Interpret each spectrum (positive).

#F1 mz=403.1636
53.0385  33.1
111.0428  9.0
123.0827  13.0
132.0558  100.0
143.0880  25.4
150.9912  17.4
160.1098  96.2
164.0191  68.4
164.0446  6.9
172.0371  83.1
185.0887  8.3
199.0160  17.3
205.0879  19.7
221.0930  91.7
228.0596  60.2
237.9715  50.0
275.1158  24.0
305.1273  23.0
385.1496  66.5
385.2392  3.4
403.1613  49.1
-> Precursor loses H2O to 385.1496. Low-mass fragments fit 53.0385 C4H5+. Retention time: 429 s.

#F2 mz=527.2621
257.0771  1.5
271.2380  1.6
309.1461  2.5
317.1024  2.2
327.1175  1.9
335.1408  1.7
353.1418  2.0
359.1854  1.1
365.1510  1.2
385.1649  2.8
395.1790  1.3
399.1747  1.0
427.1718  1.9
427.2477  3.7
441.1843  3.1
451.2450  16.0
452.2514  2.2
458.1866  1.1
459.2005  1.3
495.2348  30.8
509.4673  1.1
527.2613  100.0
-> Likely formula C28H40O8 ([M+Na]+, ion C28H40NaO8+). (p = 0.70). Retention time: 444 s.
Assigned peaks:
  257.0771 C13H14NaO4+
  317.1024 C17H17O6+
  327.1175 C17H20NaO5+
  385.1649 C22H25O6+
  395.1790 C22H28NaO5+
  427.1718 C22H28NaO7+
  427.2477 C26H35O5+
  441.1843 C23H30NaO7+ (loss of C5H10O)
  495.2348 C27H36NaO7+ (loss of CH4O)
  527.2613 precursor

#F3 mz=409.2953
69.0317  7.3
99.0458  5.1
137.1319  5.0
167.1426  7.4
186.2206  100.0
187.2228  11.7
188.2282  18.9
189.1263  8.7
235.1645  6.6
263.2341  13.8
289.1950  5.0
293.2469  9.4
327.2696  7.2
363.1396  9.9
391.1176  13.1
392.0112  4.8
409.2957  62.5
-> Precursor loses C6H10O4 to 263.2341. Low-mass fragments fit 137.1319 C10H17+. Retention time: 459 s.

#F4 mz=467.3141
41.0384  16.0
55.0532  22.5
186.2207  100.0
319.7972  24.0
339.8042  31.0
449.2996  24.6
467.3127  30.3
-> Precursor loses H2O to 449.2996. Low-mass fragments fit 55.0532 C4H7+, 41.0384 C3H5+. Retention time: 488 s.

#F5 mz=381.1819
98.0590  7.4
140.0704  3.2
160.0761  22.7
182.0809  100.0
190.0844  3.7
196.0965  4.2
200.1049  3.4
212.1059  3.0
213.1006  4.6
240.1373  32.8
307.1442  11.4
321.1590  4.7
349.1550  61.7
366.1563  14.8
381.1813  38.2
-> Likely formula C22H24N2O4 ([M+H]+, ion C22H25N2O4+). (p = 0.71). Retention time: 492 s.
Assigned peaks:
  98.0590 C5H8NO+
  160.0761 C10H10NO+
  182.0809 C9H12NO3+
  196.0965 C10H14NO3+
  213.1006 C13H13N2O+
  240.1373 C16H18NO+
  307.1442 C19H19N2O2+ (loss of C3H6O2)
  321.1590 C20H21N2O2+ (loss of C2H4O2)
  349.1550 C21H21N2O3+ (loss of CH4O)
  366.1563 C21H22N2O4+•
  381.1813 precursor

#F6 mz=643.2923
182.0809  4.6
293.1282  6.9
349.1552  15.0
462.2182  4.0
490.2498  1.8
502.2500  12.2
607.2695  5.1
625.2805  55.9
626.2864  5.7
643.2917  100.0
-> Tentative formulas, best first: C26H47N2O16+ 0.28. Retention time: 492 s.

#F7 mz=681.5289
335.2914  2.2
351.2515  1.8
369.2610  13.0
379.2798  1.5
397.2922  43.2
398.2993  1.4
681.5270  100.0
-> Tentative formulas, best first: C38H74NaO8+ 0.33. Retention time: 496 s.

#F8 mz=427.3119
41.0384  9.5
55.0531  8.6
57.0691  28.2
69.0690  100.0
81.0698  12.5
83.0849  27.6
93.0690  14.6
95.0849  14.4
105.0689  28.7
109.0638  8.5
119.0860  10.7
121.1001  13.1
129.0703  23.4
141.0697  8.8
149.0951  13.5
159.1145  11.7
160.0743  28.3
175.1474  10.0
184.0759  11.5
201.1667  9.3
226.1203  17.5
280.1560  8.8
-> Low-mass fragments fit 141.0697 C11H9+, 129.0703 C10H9+, 121.1001 C9H13+, 119.0860 C9H11+, 105.0689 C8H9+, 95.0849 C7H11+, 93.0690 C7H9+, 83.0849 C6H11+, 81.0698 C6H9+, 69.0690 C5H9+, 57.0691 C4H9+, 55.0531 C4H7+, 41.0384 C3H5+. Retention time: 498 s.

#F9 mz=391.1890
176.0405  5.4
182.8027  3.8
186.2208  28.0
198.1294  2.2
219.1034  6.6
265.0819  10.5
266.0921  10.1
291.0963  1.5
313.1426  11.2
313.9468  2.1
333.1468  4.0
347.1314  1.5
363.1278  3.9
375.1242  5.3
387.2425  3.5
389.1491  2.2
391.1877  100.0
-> Tentative composition C23H28NaO4+. Another ion of the same compound would help confirm this. Retention time: 500 s.

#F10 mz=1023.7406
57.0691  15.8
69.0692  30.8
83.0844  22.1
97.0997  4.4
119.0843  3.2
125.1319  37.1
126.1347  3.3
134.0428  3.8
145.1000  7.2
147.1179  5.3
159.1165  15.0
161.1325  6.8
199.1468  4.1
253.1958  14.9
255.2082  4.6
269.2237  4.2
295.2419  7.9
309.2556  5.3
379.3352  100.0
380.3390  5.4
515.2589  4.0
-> Low-mass fragments fit 161.1325 C12H17+, 159.1165 C12H15+, 145.1000 C11H13+, 125.1319 C9H17+, 83.0844 C6H11+, 69.0692 C5H9+, 57.0691 C4H9+. Retention time: 503 s.

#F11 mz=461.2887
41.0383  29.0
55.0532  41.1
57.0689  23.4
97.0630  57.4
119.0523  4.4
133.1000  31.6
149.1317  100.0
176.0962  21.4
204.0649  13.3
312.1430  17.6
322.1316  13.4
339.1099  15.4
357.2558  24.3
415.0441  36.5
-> Low-mass fragments fit 149.1317 C11H17+, 133.1000 C10H13+, 57.0689 C4H9+, 55.0532 C4H7+, 41.0383 C3H5+. Retention time: 513 s.

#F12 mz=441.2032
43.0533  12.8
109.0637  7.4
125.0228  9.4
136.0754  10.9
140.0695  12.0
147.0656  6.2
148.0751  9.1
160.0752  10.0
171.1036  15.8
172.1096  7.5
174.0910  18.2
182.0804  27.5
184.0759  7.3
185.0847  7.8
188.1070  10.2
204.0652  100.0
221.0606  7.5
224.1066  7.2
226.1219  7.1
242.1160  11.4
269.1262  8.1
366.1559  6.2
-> Likely formula C24H28N2O6 ([M+H]+, ion C24H29N2O6+). (p = 0.80). Retention time: 515 s.
Assigned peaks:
  43.0533 C3H7+
  109.0637 C7H9O+
  125.0228 C6H5O3+
  136.0754 C8H10NO+
  140.0695 C7H10NO2+
  147.0656 C6H11O4+
  148.0751 C9H10NO+
  160.0752 C10H10NO+
  171.1036 C12H13N+•
  174.0910 C11H12NO+
  182.0804 C9H12NO3+
  184.0759 C12H10NO+
  188.1070 C12H14NO+
  204.0652 C11H10NO3+
  224.1066 C15H14NO+
  226.1219 C15H16NO+
  242.1160 C15H16NO2+
  269.1262 C16H17N2O2+

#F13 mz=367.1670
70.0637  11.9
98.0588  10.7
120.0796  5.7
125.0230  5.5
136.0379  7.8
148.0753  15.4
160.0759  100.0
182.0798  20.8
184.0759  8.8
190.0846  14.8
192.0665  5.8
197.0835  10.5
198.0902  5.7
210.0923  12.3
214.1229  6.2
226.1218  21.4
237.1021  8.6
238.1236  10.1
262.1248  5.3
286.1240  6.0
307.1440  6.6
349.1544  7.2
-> Likely formula C21H22N2O4 ([M+H]+, ion C21H23N2O4+). (p = 0.90). Retention time: 519 s.
Structure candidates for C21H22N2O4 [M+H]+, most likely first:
  Speradine a, CC(=O)C1=C(O)C2C3C4C(=O)N(C)c5cccc(c54)CC3C(C)(C)N2C1=O: 23%
  something else: 77%
Assigned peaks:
  98.0588 C5H8NO+
  120.0796 C8H10N+
  125.0230 C6H5O3+
  136.0379 C7H6NO2+
  148.0753 C9H10NO+
  160.0759 C10H10NO+
  182.0798 C9H12NO3+
  184.0759 C12H10NO+
  190.0846 C11H12NO2+
  197.0835 C13H11NO+•
  198.0902 C13H12NO+
  214.1229 C14H16NO+
  226.1218 C15H16NO+
  237.1021 C15H13N2O+
  307.1440 C19H19N2O2+ (loss of C2H4O2)
  349.1544 C21H21N2O3+ (loss of H2O)

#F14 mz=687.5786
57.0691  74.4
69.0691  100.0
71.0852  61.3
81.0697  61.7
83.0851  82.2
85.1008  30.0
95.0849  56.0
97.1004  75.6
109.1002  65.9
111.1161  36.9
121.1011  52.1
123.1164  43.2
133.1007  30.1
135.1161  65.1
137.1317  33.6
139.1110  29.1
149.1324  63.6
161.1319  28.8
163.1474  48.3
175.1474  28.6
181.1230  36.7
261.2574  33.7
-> Tentative formulas, best first: C40H79O8+ 0.65. The first would be C40H78O8 as [M+H]+. If C40H79O8+: assigned ions: 261.2574 C19H33+, 175.1474 C13H19+, 163.1474 C12H19+, 161.1319 C12H17+, 149.1324 C11H17+, 139.1110 C9H15O+, 137.1317 C10H17+, 135.1161 C10H15+, 133.1007 C10H13+, 123.1164 C9H15+, 121.1011 C9H13+, 111.1161 C8H15+, 109.1002 C8H13+, 97.1004 C7H13+, 95.0849 C7H11+, 85.1008 C6H13+, 83.0851 C6H11+, 81.0697 C6H9+, 71.0852 C5H11+, 69.0691 C5H9+, 57.0691 C4H9+. Retention time: 519 s.

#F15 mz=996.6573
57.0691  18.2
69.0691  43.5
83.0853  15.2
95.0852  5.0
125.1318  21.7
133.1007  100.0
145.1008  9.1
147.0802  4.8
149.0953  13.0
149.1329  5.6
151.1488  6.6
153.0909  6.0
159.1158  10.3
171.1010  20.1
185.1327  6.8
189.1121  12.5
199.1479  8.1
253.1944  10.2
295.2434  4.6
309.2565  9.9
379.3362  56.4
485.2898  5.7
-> Low-mass fragments fit 159.1158 C12H15+, 149.1329 C11H17+, 145.1008 C11H13+, 133.1007 C10H13+, 125.1318 C9H17+, 95.0852 C7H11+, 83.0853 C6H11+, 69.0691 C5H9+, 57.0691 C4H9+. Retention time: 530 s.

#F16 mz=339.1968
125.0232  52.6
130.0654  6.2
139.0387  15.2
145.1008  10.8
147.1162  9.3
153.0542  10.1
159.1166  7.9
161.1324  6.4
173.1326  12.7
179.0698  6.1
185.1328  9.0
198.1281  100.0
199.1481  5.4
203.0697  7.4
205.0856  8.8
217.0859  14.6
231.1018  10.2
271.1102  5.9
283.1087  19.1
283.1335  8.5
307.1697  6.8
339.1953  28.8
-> Composition C22H27O3+; not identified further. This scan alone may not settle the call. (p = 0.96). Retention time: 545 s.
Assigned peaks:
  125.0232 C6H5O3+
  139.0387 C7H7O3+
  145.1008 C11H13+
  147.1162 C11H15+
  153.0542 C8H9O3+
  159.1166 C12H15+
  161.1324 C12H17+
  173.1326 C13H17+
  179.0698 C10H11O3+
  185.1328 C14H17+
  199.1481 C15H19+
  203.0697 C12H11O3+
  205.0856 C12H13O3+
  217.0859 C13H13O3+
  231.1018 C14H15O3+
  283.1335 C18H19O3+ (loss of C4H8)
  307.1697 C21H23O2+ (loss of CH4O)
  339.1953 precursor

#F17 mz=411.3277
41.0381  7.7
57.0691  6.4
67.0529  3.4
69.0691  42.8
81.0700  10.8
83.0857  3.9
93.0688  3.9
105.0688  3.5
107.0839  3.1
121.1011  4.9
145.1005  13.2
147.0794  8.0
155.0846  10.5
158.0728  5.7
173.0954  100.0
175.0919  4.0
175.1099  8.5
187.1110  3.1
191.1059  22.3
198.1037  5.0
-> Likely formula C28H42O2 ([M+H]+, ion C28H43O2+). Class: Steroids and steroid derivatives. (p = 0.89). Retention time: 556 s.
Structure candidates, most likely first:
  CC(C)C(C)C=CC(C)C1CCC2C3=C(CCC21C)C1(C)CCC(O)CC1=CC3=O as [M+H]+: 38%
  Ergosterol peroxide, CC(C)C(C)C=CC(C)C1CCC2C1(C)CCC1C23C=CC2(CC(O)CCC12C)OO3 as [M+H-H2O]+: 5%
  something else: 57%
Assigned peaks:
  41.0381 C3H5+
  57.0691 C4H9+
  69.0691 C5H9+
  81.0700 C6H9+
  121.1011 C9H13+
  145.1005 C11H13+
  147.0794 C10H11O+
  155.0846 C12H11+
  173.0954 C12H13O+
  175.1099 C12H15O+
  191.1059 C12H15O2+

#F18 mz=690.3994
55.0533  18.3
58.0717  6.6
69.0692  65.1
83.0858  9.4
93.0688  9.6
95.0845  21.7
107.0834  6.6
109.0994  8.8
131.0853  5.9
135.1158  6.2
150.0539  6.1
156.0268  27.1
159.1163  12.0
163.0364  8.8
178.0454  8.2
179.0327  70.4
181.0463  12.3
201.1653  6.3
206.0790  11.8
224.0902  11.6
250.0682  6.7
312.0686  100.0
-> Low-mass fragments fit 159.1163 C12H15+, 135.1158 C10H15+, 131.0853 C10H11+, 83.0858 C6H11+, 69.0692 C5H9+, 55.0533 C4H7+. Retention time: 568 s.

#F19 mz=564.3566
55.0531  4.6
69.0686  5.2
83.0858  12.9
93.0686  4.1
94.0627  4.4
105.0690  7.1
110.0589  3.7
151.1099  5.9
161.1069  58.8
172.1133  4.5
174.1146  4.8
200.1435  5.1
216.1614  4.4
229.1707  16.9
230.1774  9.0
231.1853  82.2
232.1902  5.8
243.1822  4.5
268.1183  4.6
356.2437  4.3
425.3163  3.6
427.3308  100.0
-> Low-mass fragments fit 105.0690 C8H9+, 83.0858 C6H11+, 69.0686 C5H9+. Retention time: 579 s.

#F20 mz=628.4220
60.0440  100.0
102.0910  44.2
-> Tentative formulas, best first: C37H58NO7+ 0.14. Low-mass fragments fit 60.0440 C2H6NO+. Retention time: 590 s.

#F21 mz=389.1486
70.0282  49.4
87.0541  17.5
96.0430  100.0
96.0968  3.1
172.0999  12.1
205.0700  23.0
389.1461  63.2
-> Likely formula C21H22N2O4 ([M+Na]+, ion C21H22N2NaO4+). Another ion of the same compound would help confirm this. (p = 0.81). Retention time: 605 s.
Assigned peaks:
  70.0282 C3H4NO+
  87.0541 C3H7N2O+
  96.0430 C5H6NO+
  172.0999 C11H12N2+•
  205.0700 C9H12NNaO3+•
  389.1461 precursor

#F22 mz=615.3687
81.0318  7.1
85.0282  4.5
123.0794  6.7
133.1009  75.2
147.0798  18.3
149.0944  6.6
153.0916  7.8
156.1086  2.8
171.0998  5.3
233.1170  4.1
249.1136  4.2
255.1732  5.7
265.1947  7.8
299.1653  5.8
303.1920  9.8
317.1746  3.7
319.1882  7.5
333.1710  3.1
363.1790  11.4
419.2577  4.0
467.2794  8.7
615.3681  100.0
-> Low-mass fragments fit 133.1009 C10H13+, 85.0282 C4H5O2+. Retention time: 643 s.

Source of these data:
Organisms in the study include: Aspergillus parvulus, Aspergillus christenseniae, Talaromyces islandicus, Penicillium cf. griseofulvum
Acquired on: 6545 Q-TOF LC/MS
Project: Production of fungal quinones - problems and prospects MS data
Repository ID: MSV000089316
